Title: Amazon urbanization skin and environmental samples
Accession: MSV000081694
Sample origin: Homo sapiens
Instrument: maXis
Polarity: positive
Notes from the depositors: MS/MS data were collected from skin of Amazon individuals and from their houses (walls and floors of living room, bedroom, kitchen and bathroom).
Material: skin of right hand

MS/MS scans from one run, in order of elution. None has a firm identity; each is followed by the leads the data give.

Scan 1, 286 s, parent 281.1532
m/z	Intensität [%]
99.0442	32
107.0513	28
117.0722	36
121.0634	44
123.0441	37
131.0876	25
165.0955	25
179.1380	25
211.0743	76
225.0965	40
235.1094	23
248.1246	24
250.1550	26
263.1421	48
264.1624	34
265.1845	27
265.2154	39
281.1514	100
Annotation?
Best ion formula, uncertain: C19H21O2+. Much of the strong signal is not assigned to this ion.

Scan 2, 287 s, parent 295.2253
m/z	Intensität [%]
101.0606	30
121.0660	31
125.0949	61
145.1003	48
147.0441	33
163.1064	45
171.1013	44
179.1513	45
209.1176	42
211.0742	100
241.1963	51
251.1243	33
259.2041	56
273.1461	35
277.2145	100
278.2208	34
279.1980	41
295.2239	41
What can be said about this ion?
Composition C18H31O3+; not identified further. This scan alone may not settle the call.

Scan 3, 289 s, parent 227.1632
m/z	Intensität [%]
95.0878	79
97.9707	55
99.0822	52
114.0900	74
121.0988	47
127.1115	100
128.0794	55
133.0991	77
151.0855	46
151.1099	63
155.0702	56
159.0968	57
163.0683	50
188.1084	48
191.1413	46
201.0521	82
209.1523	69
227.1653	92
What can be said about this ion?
Best ion formula, uncertain: C13H23O3+. Much of the strong signal is not assigned to this ion.
